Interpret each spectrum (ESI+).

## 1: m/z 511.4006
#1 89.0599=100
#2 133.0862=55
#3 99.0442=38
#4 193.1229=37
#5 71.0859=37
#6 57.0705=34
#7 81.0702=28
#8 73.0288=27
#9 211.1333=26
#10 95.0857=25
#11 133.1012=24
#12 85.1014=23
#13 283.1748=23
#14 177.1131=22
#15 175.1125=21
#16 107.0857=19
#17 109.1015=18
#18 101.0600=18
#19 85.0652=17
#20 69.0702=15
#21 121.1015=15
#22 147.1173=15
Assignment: Candidate ion formulas, none certain: C30H55O6+ (score 0.50, explains 96%). The first would be C30H54O6 as [M+H]+. Assuming C30H55O6+: assigned ions: 211.1333 C12H19O3+, 193.1229 C12H17O2+, 175.1125 C12H15O+, 147.1173 C11H15+, 109.1015 C8H13+, 107.0857 C8H11+, 101.0600 C5H9O2+, 99.0442 C5H7O2+, 95.0857 C7H11+, 85.1014 C6H13+, 85.0652 C5H9O+, 81.0702 C6H9+, 73.0288 C3H5O2+, 71.0859 C5H11+, 69.0702 C5H9+, 57.0705 C4H9+. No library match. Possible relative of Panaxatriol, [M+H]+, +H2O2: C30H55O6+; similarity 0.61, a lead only. Elutes at 303 s.

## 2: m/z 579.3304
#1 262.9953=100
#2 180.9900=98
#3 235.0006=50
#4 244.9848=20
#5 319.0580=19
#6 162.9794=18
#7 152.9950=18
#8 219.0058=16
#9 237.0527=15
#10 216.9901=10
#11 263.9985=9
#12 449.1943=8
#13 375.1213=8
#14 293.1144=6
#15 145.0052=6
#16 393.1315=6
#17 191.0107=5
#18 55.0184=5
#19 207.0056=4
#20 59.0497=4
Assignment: C28H52O10P+; most likely C28H51O10P as [M+H]+. No structure assigned. This scan alone may not settle the call. (p = 0.79). Elutes at 303 s.
Possible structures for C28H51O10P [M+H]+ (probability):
- CCCCOC(=O)CC(C(=O)OCCCC)P(=O)(OCCCC)C(CC(=O)OCCCC)C(=O)OCCCC (in silico): 0.13
- other: 0.87
Fragment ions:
- 55.0184 = C3H3O+
- 59.0497 = C3H7O+
- 145.0052 = C5H6O3P+
- 152.9950 = C3H6O5P+
- 162.9794 = C4H4O5P+
- 180.9900 = C4H6O6P+
- 191.0107 = C6H8O5P+
- 207.0056 = C6H8O6P+
- 216.9901 = C7H6O6P+
- 219.0058 = C7H8O6P+
- 235.0006 = C7H8O7P+
- 237.0527 = C8H14O6P+
- 244.9848 = C8H6O7P+
- 262.9953 = C8H8O8P+
- 293.1144 = C12H22O6P+
- 393.1315 = C16H26O9P+
- 449.1943 = C20H34O9P+

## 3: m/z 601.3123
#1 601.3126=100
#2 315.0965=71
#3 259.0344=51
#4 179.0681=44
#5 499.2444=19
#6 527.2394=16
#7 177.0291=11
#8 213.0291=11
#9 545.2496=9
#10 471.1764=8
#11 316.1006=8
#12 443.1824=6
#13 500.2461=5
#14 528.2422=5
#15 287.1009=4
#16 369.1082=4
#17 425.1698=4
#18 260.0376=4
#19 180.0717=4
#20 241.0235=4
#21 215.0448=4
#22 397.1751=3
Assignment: C28H51NaO10P+; most likely C28H51O10P as [M+Na]+. No structure assigned. This scan alone may not settle the call. (p = 0.79). Elutes at 303 s.
Fragment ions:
- 177.0291 = C4H11NaO4P+
- 179.0681 = C8H12NaO3+
- 213.0291 = C7H11NaO4P+
- 215.0448 = C7H13NaO4P+
- 241.0235 = C8H11NaO5P+
- 259.0344 = C8H13NaO6P+
- 369.1082 = C15H23NaO7P+
- 397.1751 = C18H31NaO6P+
- 425.1698 = C19H31NaO7P+
- 443.1824 = C19H33NaO8P+
- 471.1764 = C20H33NaO9P+
- 527.2394 = C24H41NaO9P+ loss of C4H10O
- 545.2496 = C24H43NaO10P+ loss of C4H8
- 601.3126 = C28H51NaO10P+ precursor

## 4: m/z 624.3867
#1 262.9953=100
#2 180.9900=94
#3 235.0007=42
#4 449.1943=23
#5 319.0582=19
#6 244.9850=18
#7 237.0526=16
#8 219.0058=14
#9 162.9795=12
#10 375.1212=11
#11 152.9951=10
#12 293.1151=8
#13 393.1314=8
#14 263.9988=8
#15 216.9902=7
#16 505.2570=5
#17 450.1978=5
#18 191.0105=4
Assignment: Ion formula probably C30H59NO10P+. (p = 0.67). Elutes at 303 s.
Fragment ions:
- 152.9951 = C3H6O5P+
- 162.9795 = C4H4O5P+
- 180.9900 = C4H6O6P+
- 191.0105 = C6H8O5P+
- 216.9902 = C7H6O6P+
- 219.0058 = C7H8O6P+
- 235.0007 = C7H8O7P+
- 237.0526 = C8H14O6P+
- 244.9850 = C8H6O7P+
- 262.9953 = C8H8O8P+

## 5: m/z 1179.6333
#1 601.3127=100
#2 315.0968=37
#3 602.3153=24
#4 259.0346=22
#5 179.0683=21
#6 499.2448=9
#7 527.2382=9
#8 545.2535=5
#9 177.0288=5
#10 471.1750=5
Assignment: Ion formula probably C56H102NaO20P2+. This ion alone may not settle the call. Some main peaks are unassigned, so the spectrum may be mixed. Elutes at 304 s.

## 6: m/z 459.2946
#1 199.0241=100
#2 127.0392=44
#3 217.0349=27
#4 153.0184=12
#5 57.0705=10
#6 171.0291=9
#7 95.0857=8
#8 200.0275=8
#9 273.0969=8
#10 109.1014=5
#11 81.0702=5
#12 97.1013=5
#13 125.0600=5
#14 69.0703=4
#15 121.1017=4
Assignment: C24H43O8+; most likely C24H42O8 as [M+H]+. No structure assigned. Likely class: Carboxylic acids and derivatives. This scan alone may not settle the call. (p = 0.89). Elutes at 304 s.
Possible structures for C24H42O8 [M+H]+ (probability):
- tetrabutyl butane-1,2,3,4-tetracarboxylate, CCCCOC(=O)CC(C(=O)OCCCC)C(CC(=O)OCCCC)C(=O)OCCCC: 0.30
- tetrakis(2-methylpropyl) butane-1,2,3,4-tetracarboxylate, CC(C)COC(=O)CC(C(=O)OCC(C)C)C(CC(=O)OCC(C)C)C(=O)OCC(C)C: 0.10
- tetrabutan-2-yl butane-1,2,3,4-tetracarboxylate, CCC(C)OC(=O)CC(C(=O)OC(C)CC)C(CC(=O)OC(C)CC)C(=O)OC(C)CC: 0.04
- tetratert-butyl butane-1,2,3,4-tetracarboxylate, CC(C)(C)OC(=O)CC(C(=O)OC(C)(C)C)C(CC(=O)OC(C)(C)C)C(=O)OC(C)(C)C: 0.03
- other: 0.53
Fragment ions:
- 57.0705 = C4H9+
- 69.0703 = C5H9+
- 81.0702 = C6H9+
- 95.0857 = C7H11+
- 97.1013 = C7H13+
- 109.1014 = C8H13+
- 125.0600 = C7H9O2+
- 127.0392 = C6H7O3+
- 153.0184 = C7H5O4+
- 171.0291 = C7H7O5+
- 199.0241 = C8H7O6+
- 217.0349 = C8H9O7+
- 273.0969 = C12H17O7+

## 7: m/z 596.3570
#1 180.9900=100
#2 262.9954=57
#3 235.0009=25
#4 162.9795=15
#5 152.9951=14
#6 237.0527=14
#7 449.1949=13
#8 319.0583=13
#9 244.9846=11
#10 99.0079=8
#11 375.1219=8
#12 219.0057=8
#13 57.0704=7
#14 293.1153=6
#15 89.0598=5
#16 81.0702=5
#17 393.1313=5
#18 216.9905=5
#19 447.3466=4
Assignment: C28H55NO10P+; most likely C28H51O10P as [M+NH4]+. No structure assigned. (p = 0.79). Elutes at 304 s.
Possible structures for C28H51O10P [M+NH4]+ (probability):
- CCCCOC(=O)CC(C(=O)OCCCC)P(=O)(OCCCC)C(CC(=O)OCCCC)C(=O)OCCCC (in silico): 0.16
- other: 0.84
Fragment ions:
- 57.0704 = C4H9+
- 81.0702 = C6H9+
- 89.0598 = C4H9O2+
- 99.0079 = C4H3O3+
- 152.9951 = C3H6O5P+
- 162.9795 = C4H4O5P+
- 180.9900 = C4H6O6P+
- 216.9905 = C7H6O6P+
- 219.0057 = C7H8O6P+
- 237.0527 = C8H14O6P+
- 244.9846 = C8H6O7P+

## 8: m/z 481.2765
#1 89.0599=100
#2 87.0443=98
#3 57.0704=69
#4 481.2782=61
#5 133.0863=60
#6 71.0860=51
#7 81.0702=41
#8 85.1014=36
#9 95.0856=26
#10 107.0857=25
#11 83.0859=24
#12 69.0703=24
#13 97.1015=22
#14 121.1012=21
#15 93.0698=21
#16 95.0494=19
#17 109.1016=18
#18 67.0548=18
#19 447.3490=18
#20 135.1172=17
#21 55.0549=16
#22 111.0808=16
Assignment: C24H42NaO8+; most likely C24H42O8 as [M+Na]+. No structure assigned. This ion alone may not settle the call. (p = 0.72). Elutes at 304 s.
Fragment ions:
- 55.0549 = C4H7+
- 57.0704 = C4H9+
- 67.0548 = C5H7+
- 69.0703 = C5H9+
- 71.0860 = C5H11+
- 81.0702 = C6H9+
- 83.0859 = C6H11+
- 85.1014 = C6H13+
- 87.0443 = C4H7O2+
- 89.0599 = C4H9O2+
- 93.0698 = C7H9+
- 95.0494 = C6H7O+
- 95.0856 = C7H11+
- 97.1015 = C7H13+
- 107.0857 = C8H11+
- 109.1016 = C8H13+
- 111.0808 = C7H11O+
- 135.1172 = C10H15+
- 481.2782 = C24H42NaO8+ precursor

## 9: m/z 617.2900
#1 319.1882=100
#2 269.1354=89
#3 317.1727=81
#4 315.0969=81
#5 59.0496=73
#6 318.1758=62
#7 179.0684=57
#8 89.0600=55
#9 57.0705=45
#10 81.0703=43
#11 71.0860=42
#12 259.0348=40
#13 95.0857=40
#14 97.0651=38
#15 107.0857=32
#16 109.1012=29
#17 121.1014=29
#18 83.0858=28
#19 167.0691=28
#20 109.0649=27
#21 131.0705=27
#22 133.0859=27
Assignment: Ion formula probably C28H51KO10P+. This ion alone may not settle the call. (p = 0.54). Elutes at 305 s.
Fragment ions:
- 57.0705 = C4H9+
- 59.0496 = C3H7O+
- 71.0860 = C5H11+
- 81.0703 = C6H9+
- 83.0858 = C6H11+
- 89.0600 = C4H9O2+
- 95.0857 = C7H11+
- 97.0651 = C6H9O+
- 107.0857 = C8H11+
- 109.0649 = C7H9O+
- 109.1012 = C8H13+
- 131.0705 = C6H11O3+
- 167.0691 = C9H11O3+
- 269.1354 = C21H17+
- 319.1882 = C19H27O4+

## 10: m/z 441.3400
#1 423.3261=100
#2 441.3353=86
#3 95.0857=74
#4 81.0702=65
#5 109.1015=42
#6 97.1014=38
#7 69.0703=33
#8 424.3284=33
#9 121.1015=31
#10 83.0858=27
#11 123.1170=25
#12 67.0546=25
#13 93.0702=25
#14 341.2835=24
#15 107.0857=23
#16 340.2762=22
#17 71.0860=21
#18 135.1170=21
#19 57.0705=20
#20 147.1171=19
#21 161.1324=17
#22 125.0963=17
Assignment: Ion formula probably C29H45O3+. This scan alone may not settle the call. (p = 0.84). Elutes at 305 s.
Fragment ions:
- 57.0705 = C4H9+
- 67.0546 = C5H7+
- 69.0703 = C5H9+
- 71.0860 = C5H11+
- 81.0702 = C6H9+
- 83.0858 = C6H11+
- 93.0702 = C7H9+
- 95.0857 = C7H11+
- 97.1014 = C7H13+
- 107.0857 = C8H11+
- 109.1015 = C8H13+
- 123.1170 = C9H15+
- 135.1170 = C10H15+
- 147.1171 = C11H15+
- 161.1324 = C12H17+
- 341.2835 = C24H37O+
- 423.3261 = C29H43O2+ loss of H2O
- 441.3353 = C29H45O3+ precursor

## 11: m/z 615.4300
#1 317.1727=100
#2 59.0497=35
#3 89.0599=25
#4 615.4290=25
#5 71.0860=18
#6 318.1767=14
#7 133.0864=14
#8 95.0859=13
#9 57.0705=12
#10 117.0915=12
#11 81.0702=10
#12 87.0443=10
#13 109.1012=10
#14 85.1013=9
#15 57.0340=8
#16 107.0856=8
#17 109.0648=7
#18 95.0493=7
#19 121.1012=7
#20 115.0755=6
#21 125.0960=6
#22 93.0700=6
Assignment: Low-mass fragments fit 95.0859 C7H11+, 89.0599 C4H9O2+, 87.0443 C4H7O2+, 85.1013 C6H13+, 81.0702 C6H9+, 71.0860 C5H11+, 59.0497 C3H7O+, 57.0705 C4H9+, 57.0340 C3H5O+. No confident formula. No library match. Elutes at 305 s.

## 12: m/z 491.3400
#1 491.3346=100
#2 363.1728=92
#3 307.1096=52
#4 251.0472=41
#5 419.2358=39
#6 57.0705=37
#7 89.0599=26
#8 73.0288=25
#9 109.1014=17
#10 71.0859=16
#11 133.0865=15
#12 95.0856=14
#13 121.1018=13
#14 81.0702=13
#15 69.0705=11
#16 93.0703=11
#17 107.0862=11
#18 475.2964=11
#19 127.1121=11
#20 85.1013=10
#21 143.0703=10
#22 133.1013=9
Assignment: Ion formula probably C29H47O6+. This scan alone may not settle the call. (p = 0.79). Elutes at 306 s.
Possible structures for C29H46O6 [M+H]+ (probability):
- CCCCCCC(O)CC=CCCCCCCCC(=O)OCCOCCOC(=O)c1ccccc1 (in silico): 0.11
- other: 0.89
Fragment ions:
- 57.0705 = C4H9+
- 69.0705 = C5H9+
- 71.0859 = C5H11+
- 73.0288 = C3H5O2+
- 81.0702 = C6H9+
- 85.1013 = C6H13+
- 93.0703 = C7H9+
- 95.0856 = C7H11+
- 107.0862 = C8H11+
- 109.1014 = C8H13+
- 127.1121 = C8H15O+
- 143.0703 = C7H11O3+
- 491.3346 = C29H47O6+ precursor

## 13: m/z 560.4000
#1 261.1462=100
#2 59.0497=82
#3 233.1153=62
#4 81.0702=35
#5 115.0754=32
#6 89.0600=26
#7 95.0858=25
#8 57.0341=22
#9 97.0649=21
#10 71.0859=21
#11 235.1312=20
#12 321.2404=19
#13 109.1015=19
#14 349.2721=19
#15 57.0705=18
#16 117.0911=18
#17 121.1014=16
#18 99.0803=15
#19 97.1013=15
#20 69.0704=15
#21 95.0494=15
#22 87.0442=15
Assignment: Low-mass fragments fit 109.1015 C8H13+, 97.1013 C7H13+, 95.0858 C7H11+, 89.0600 C4H9O2+, 87.0442 C4H7O2+, 81.0702 C6H9+, 71.0859 C5H11+, 69.0704 C5H9+, 59.0497 C3H7O+, 57.0705 C4H9+, 57.0341 C3H5O+. No confident formula. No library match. Elutes at 306 s.

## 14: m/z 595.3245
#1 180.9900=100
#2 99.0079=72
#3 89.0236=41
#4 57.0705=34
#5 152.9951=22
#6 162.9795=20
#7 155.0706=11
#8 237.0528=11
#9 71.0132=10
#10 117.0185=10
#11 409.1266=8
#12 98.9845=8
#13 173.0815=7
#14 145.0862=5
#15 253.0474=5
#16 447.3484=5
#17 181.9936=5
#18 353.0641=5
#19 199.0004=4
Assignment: Ion formula probably C28H52O11P+. (p = 0.65). Elutes at 307 s.
Fragment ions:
- 57.0705 = C4H9+
- 71.0132 = C3H3O2+
- 89.0236 = C3H5O3+
- 98.9845 = H4O4P+
- 99.0079 = C4H3O3+
- 117.0185 = C4H5O4+
- 145.0862 = C7H13O3+
- 152.9951 = C3H6O5P+
- 155.0706 = C8H11O3+
- 162.9795 = C4H4O5P+
- 173.0815 = C8H13O4+
- 180.9900 = C4H6O6P+
- 199.0004 = C4H8O7P+
- 253.0474 = C8H14O7P+
- 353.0641 = C12H18O10P+
- 409.1266 = C16H26O10P+

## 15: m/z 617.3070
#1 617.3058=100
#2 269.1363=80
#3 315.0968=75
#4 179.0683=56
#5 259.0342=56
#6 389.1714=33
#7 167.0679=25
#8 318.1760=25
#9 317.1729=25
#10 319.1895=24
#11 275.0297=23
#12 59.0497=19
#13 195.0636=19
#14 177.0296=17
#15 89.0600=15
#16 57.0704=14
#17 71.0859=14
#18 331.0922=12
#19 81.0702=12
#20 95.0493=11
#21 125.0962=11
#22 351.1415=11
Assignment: Low-mass fragments fit 89.0600 C4H9O2+, 81.0702 C6H9+, 71.0859 C5H11+, 59.0497 C3H7O+, 57.0704 C4H9+. No confident formula. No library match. Elutes at 307 s.

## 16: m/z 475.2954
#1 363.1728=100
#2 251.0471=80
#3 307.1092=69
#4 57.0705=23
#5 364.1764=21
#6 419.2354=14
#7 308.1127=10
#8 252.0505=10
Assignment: [M+H]+ of C28H43O4P; best candidate, uncertain: bis(2,4-ditert-butylphenyl) hydrogen phosphate, CC(C)(C)c1ccc(OP(=O)(O)Oc2ccc(C(C)(C)C)cc2C(C)(C)C)c(C(C)(C)C)c1. Likely class: Organic phosphoric acids and derivatives. (p = 0.56). Elutes at 308 s.
Possible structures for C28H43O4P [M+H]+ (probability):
- bis(2,4-ditert-butylphenyl) hydrogen phosphate, CC(C)(C)c1ccc(OP(=O)(O)Oc2ccc(C(C)(C)C)cc2C(C)(C)C)c(C(C)(C)C)c1: 0.56
- other: 0.44
Fragment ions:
- 57.0705 = C4H9+
- 251.0471 = C12H12O4P+
- 307.1092 = C16H20O4P+
- 363.1728 = C20H28O4P+
- 419.2354 = C24H36O4P+ loss of C4H8

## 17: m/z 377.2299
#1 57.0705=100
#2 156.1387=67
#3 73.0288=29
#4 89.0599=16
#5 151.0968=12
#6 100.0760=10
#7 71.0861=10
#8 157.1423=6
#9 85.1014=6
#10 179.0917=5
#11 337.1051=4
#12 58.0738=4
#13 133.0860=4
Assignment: Low-mass fragments fit 89.0599 C4H9O2+, 85.1014 C6H13+, 73.0288 C3H5O2+, 71.0861 C5H11+, 57.0705 C4H9+. No confident formula. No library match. Elutes at 308 s.

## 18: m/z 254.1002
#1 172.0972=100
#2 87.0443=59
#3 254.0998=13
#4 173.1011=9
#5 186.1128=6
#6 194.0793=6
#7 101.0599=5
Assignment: [M+Na]+ of C10H17NO5; best candidate, uncertain: 2-[acetyl(2-acetyloxyethyl)amino]ethyl acetate, CC(=O)OCCN(CCOC(C)=O)C(C)=O. Likely class: Carboxylic acids and derivatives. (p = 0.64). Elutes at 308 s.
Possible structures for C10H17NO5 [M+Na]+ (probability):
- 2-[acetyl(2-acetyloxyethyl)amino]ethyl acetate, CC(=O)OCCN(CCOC(C)=O)C(C)=O: 0.64
- other: 0.36
Fragment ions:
- 87.0443 = C4H7O2+
- 101.0599 = C5H9O2+
- 172.0972 = C8H14NO3+ loss of C2H3NaO2
- 186.1128 = C9H16NO3+ loss of CHNaO2
- 194.0793 = C8H13NNaO3+ loss of C2H4O2
- 254.0998 = C10H17NNaO5+ precursor

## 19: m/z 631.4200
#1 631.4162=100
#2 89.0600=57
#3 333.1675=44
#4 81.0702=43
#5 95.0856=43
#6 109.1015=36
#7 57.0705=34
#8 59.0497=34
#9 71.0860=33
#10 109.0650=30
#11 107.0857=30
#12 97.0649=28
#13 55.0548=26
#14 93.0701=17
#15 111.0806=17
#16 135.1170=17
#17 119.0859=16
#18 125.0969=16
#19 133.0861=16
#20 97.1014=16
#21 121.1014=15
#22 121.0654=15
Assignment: Low-mass fragments fit 135.1170 C10H15+, 119.0859 C9H11+, 109.1015 C8H13+, 107.0857 C8H11+, 97.1014 C7H13+, 93.0701 C7H9+, 89.0600 C4H9O2+, 81.0702 C6H9+, 71.0860 C5H11+, 59.0497 C3H7O+, 57.0705 C4H9+, 55.0548 C4H7+. Candidate ion formulas, none certain: C37H59O8+ (score 0.15, explains 100%). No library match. Elutes at 308 s.

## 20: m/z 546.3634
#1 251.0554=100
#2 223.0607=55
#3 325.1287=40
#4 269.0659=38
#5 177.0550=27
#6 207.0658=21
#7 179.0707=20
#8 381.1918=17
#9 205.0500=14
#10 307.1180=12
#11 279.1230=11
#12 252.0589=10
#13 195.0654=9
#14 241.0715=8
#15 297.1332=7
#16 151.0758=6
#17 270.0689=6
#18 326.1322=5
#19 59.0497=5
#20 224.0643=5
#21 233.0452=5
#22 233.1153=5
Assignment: C28H52NO9+; most likely C28H48O9 as [M+NH4]+. No structure assigned. (p = 0.88). Elutes at 309 s.
Fragment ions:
- 59.0497 = C3H7O+
- 151.0758 = C9H11O2+
- 177.0550 = C10H9O3+
- 179.0707 = C10H11O3+
- 195.0654 = C10H11O4+
- 205.0500 = C11H9O4+
- 207.0658 = C11H11O4+
- 223.0607 = C11H11O5+
- 233.0452 = C12H9O5+
- 241.0715 = C11H13O6+
- 251.0554 = C12H11O6+
- 269.0659 = C12H13O7+
- 279.1230 = C15H19O5+
- 297.1332 = C15H21O6+

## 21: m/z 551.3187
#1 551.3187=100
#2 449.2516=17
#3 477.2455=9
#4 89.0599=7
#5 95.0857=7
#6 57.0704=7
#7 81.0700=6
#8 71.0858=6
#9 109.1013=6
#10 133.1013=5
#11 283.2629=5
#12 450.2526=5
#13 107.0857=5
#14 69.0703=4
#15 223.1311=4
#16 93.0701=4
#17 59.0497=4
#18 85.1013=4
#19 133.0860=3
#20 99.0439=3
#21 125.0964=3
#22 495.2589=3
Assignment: Ion formula probably C28H48NaO9+. This scan alone may not settle the call. (p = 0.73). Elutes at 309 s.
Fragment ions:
- 57.0704 = C4H9+
- 59.0497 = C3H7O+
- 69.0703 = C5H9+
- 71.0858 = C5H11+
- 81.0700 = C6H9+
- 85.1013 = C6H13+
- 89.0599 = C4H9O2+
- 93.0701 = C7H9+
- 95.0857 = C7H11+
- 99.0439 = C5H7O2+
- 107.0857 = C8H11+
- 109.1013 = C8H13+
- 283.2629 = C18H35O2+
- 477.2455 = C24H38NaO8+ loss of C4H10O
- 495.2589 = C24H40NaO9+ loss of C4H8
- 551.3187 = C28H48NaO9+ precursor

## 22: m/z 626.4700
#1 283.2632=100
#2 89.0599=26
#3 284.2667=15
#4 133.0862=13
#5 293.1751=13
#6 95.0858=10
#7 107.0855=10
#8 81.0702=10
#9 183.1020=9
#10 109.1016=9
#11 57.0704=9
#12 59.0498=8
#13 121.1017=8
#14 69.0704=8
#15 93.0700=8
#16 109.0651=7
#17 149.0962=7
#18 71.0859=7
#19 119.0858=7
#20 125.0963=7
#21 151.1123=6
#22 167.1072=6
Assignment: Low-mass fragments fit 119.0858 C9H11+, 109.1016 C8H13+, 95.0858 C7H11+, 93.0700 C7H9+, 89.0599 C4H9O2+, 81.0702 C6H9+, 71.0859 C5H11+, 69.0704 C5H9+, 59.0498 C3H7O+, 57.0704 C4H9+. No confident formula. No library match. Elutes at 309 s.

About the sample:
Source: Homo sapiens
Instrument: Q Exactive
Sample: extract: ethanol-water (9:1); time: day 7; material: arm skin swab; method: C18 reverse phase, positive ESI, Q Exactive
Accession: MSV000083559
